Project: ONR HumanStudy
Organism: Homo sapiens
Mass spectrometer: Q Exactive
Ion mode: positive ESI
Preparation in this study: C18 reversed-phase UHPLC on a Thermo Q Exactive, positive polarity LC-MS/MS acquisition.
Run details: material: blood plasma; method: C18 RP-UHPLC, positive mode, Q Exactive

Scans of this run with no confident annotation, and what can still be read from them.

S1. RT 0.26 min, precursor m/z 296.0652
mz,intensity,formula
86.0963,151,C5H12N+
96.9216,41,
98.9188,53,
104.1068,999,C5H14NO+
105.1101,61,
112.8956,345,
125.0209,117,
160.0344,35,
162.0499,32,
180.0993,26,
180.9041,80,
184.0943,169,
236.9920,271,C5H11KO6P+ loss of C3H9N
296.0648,276,precursor
Result: Tentatively Glycero-3-phosphocholine, C[N+](C)(C)CCOP(=O)([O-])OCC(O)CO (C8H20NO6P, [M+K]+). Another ion of the same compound would help confirm this. Confidence 0.51.

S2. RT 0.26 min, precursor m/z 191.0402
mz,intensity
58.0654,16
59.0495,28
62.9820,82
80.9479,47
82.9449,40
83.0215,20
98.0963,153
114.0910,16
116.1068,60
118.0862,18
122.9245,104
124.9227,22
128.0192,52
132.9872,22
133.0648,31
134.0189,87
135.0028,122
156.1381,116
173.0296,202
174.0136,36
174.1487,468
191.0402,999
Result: Losses from the precursor: H2O to 173.0296.

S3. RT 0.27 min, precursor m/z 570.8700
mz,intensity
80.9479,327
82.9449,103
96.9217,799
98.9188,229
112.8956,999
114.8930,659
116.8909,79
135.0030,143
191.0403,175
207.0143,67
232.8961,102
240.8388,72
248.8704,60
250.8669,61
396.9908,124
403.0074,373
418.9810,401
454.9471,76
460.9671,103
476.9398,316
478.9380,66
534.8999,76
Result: Reads as inorganic or metal-containing ion. Confidence 0.80.

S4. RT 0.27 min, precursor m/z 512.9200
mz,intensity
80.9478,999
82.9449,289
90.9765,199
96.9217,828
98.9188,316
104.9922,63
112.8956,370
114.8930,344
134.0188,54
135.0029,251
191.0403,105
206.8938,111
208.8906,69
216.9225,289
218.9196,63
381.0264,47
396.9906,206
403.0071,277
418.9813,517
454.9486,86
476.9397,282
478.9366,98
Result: Reads as inorganic or metal-containing ion. Confidence 0.80.

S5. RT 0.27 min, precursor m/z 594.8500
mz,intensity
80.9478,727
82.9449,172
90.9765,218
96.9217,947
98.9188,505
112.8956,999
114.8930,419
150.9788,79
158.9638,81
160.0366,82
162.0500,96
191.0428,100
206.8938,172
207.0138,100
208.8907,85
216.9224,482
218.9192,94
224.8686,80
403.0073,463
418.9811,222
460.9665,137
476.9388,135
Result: Reads as inorganic or metal-containing ion. Confidence 0.80.

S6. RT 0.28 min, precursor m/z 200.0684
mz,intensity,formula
62.0603,55,C2H8NO+
62.9819,22,
70.0652,33,
80.9479,682,
82.9449,488,
84.9112,24,
84.9596,32,
90.9766,65,
102.0912,172,C5H12NO+ loss of C2H3KO2
112.0754,24,
134.0189,38,
136.9962,24,
140.0681,36,
140.9948,999,C4H6KO3+ loss of C3H9N
141.9981,58,
142.9926,50,
143.0314,29,
155.0061,28,
156.0781,102,C6H15KNO+ loss of CO2
160.0344,45,
164.9299,88,
200.0683,835,precursor
Result: Likely formula C7H15NO3 ([M+K]+, ion C7H15KNO3+). Another ion of the same compound would help confirm this. Confidence 0.85.

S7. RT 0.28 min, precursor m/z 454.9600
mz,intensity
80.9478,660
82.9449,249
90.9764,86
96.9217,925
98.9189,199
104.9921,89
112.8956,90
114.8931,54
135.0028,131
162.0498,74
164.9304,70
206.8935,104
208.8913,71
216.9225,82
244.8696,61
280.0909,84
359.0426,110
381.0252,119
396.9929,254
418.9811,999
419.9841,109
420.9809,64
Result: Reads as inorganic or metal-containing ion. Confidence 0.80.

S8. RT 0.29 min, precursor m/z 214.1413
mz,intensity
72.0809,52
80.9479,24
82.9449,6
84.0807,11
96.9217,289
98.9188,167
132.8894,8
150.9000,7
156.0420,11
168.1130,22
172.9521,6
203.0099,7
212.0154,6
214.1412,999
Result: Ion formula C9H21NNaO3+; adduct and structure open. Another ion of the same compound would help confirm this.

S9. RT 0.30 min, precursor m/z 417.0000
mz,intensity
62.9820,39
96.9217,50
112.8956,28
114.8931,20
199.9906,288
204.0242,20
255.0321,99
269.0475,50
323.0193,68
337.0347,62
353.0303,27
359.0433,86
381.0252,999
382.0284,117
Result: Tentative formulas, best first: C19H15BrClN2O2+, score 0.20. Losses from the precursor: HCl to 381.0252.

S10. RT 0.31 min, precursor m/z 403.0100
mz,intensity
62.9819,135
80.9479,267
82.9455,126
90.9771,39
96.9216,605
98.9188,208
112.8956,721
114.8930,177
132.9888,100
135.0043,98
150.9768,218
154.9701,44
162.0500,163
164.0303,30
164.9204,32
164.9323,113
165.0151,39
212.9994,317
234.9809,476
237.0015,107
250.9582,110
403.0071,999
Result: Reads as inorganic or metal-containing ion. Confidence 0.80.

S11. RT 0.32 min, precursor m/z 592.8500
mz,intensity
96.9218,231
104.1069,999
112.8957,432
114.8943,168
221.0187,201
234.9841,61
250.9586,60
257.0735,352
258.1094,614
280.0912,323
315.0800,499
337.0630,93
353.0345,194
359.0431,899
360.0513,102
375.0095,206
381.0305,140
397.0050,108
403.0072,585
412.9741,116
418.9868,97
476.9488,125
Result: Reads as inorganic or metal-containing ion. This scan alone may not settle the call. Confidence 0.78.

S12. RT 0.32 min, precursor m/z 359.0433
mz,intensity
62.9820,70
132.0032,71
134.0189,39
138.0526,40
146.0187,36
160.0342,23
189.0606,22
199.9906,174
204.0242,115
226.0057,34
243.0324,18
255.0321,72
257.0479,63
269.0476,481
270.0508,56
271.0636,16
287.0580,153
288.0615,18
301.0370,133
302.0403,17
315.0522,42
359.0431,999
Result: Best ion formula, uncertain: C10H8N8NaO6+. Another ion of the same compound would help confirm this.

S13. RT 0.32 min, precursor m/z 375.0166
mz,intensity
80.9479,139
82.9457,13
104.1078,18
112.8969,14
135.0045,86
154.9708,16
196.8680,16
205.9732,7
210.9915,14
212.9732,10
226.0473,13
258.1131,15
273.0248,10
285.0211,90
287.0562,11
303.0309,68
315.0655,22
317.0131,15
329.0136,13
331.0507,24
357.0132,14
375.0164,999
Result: Reads as inorganic or metal-containing ion. This scan alone may not settle the call. Confidence 0.76.

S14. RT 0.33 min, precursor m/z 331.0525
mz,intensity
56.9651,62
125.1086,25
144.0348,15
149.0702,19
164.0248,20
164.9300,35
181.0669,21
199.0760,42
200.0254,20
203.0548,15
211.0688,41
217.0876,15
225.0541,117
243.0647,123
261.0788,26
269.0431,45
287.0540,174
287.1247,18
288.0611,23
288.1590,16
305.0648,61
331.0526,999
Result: Best ion formula, uncertain: C10H16KN2O8+. Another ion of the same compound would help confirm this.

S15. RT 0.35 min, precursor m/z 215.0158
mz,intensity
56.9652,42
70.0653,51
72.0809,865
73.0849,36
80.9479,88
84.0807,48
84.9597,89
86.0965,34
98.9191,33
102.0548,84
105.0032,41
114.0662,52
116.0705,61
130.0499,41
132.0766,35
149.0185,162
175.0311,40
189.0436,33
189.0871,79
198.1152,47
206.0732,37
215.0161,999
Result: Best ion formula, uncertain: C6H8NaO7+. This scan alone may not settle the call.

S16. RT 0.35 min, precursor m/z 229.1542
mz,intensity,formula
58.0655,14,C3H8N+
60.0811,30,C3H10N+
70.0653,67,C4H8N+
84.9596,8,
98.0964,5,
100.9909,8,
114.0548,11,C5H8NO2+
114.0661,11,
124.0756,19,C7H10NO+
142.0862,142,C7H12NO2+ loss of C4H9NO
143.0898,12,
170.0809,13,C8H12NO3+ loss of C3H9N
179.0224,12,
189.0069,5,
207.0175,5,
229.1542,999,precursor
Result: Tentatively Tmap, CC(C(=O)N1CCCC1C(=O)[O-])[N+](C)(C)C (C11H21N2O3, [M]+). Likely class: Carboxylic acids and derivatives. Confidence 0.70.
Ranked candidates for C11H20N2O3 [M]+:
Tmap, CC(C(=O)N1CCCC1C(=O)[O-])[N+](C)(C)C 70%
other 30%

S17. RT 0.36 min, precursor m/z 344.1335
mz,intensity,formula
85.0283,109,C4H5O2+
97.0283,155,C5H5O2+
107.0490,109,C7H7O+
112.0994,268,
119.0490,117,C8H7O+
123.0439,208,C7H7O2+
127.0390,130,C6H7O3+
136.0757,442,C8H10NO+
147.0440,139,C9H7O2+
148.0755,290,C9H10NO+
165.0544,675,C9H9O3+
176.0655,171,
178.0860,124,C10H12NO2+
182.0811,586,C9H12NO3+
194.0812,150,C10H12NO3+
224.0915,128,C11H14NO4+
280.1168,493,C14H18NO5+ loss of CH2O2 + H2O
302.0180,103,
308.1115,709,C15H18NO6+ loss of 2 H2O
309.1146,144,
326.1223,999,C15H20NO7+ loss of H2O
327.1257,207,
Result: [M+H]+ of C15H21NO8; probably N-Fructosyl tyrosine, O=C(O)C(Cc1ccc(O)cc1)NCC1(O)OC(CO)C(O)C1O or a near isomer. Confidence 0.81.
Ranked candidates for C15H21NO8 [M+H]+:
N-(1-deoxy-fructopyranos-1-yl)-tyrosine betaine, O=C(O)C(Cc1ccc(O)cc1)NCC1(O)OCC(O)C(O)C1O 18%
N-Fructosyl tyrosine, O=C(O)C(Cc1ccc(O)cc1)NCC1(O)OC(CO)C(O)C1O 17%
O=C(O)C(Cc1ccc(O)cc1)NCC(=O)C(O)C(O)C(O)CO 3%
other 62%

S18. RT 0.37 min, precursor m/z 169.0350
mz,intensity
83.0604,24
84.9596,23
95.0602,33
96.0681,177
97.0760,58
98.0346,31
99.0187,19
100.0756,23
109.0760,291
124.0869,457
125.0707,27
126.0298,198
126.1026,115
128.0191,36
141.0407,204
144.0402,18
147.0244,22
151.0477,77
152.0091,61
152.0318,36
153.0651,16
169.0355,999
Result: Ion formula C5H5N4O3+; adduct and structure open.

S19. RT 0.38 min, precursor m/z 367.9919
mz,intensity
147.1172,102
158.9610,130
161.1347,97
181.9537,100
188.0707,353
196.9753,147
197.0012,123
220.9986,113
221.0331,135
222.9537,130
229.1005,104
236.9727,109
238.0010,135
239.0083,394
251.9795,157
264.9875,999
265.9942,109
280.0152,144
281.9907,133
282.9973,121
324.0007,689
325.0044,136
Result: Reads as metal adduct ion. This scan alone may not settle the call. Confidence 0.76.

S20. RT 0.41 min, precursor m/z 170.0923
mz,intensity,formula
72.0446,325,C3H6NO+ loss of C4H6N2O
83.0855,105,C6H11+ loss of CHN3O2
84.9597,105,
88.9524,201,
89.0708,500,C3H9N2O+ loss of C4H3NO
96.0680,366,
97.0760,121,C5H9N2+ loss of C2H3NO2
106.9641,58,
109.0760,610,C6H9N2+ loss of CH3NO2
110.0125,95,
119.0177,195,
124.0869,843,C6H10N3+ loss of CH2O2
125.0724,74,
125.0916,58,
126.0313,66,
126.1040,253,
128.0233,286,
137.0300,107,
147.0268,57,
148.9788,63,
151.0498,83,
170.0923,999,precursor
Result: Tentatively 3-methylhistidine, Cn1cncc1CC(N)C(=O)O (C7H11N3O2, [M+H]+). Likely class: Carboxylic acids and derivatives. Confidence 0.57.
Ranked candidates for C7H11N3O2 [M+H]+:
3-methylhistidine, Cn1cncc1CC(N)C(=O)O 57%
1-Methyl-L-histidine, Cn1cnc(CC(N)C(=O)O)c1 24%
other 19%

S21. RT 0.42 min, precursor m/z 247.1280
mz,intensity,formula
55.0546,23,
72.0809,999,C4H10N+
73.0843,48,
80.9479,45,
84.0443,457,C4H6NO+
85.0476,31,
86.0964,24,
102.0547,35,
116.0707,53,C5H10NO2+
118.0861,909,C5H12NO2+
119.0897,50,
130.0499,190,C5H8NO3+
132.0656,71,C5H10NO3+
156.1017,58,C8H14NO2+ loss of C2H5NO3
160.0601,92,C6H10NO4+ loss of C4H9NO
175.0308,27,
184.0967,277,C9H14NO3+ loss of CH5NO2
185.1003,38,
203.0490,30,
230.1019,171,C10H16NO5+ loss of NH3
230.1374,61,
247.1281,179,precursor
Result: Tentatively gamma-glutamylvaline, CC(C)C(NC(=O)CCC(N)C(=O)O)C(=O)O (C10H18N2O5, [M+H]+). Confidence 0.70.
Ranked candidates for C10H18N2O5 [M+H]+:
gamma-glutamylvaline, CC(C)C(NC(=O)CCC(N)C(=O)O)C(=O)O 70%
2-amino-5-[[(1S)-1-carboxybutyl]amino]-5-oxopentanoic acid, CCCC(NC(=O)CCC(N)C(=O)O)C(=O)O 4%
other 26%

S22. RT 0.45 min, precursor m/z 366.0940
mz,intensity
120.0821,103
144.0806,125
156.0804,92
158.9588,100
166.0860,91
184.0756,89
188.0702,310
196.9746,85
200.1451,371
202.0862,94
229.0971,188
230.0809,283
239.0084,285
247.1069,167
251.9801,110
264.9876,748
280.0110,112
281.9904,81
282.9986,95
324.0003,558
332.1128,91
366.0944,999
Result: Low-mass fragments fit 156.0804 C11H10N+, 144.0806 C10H10N+.
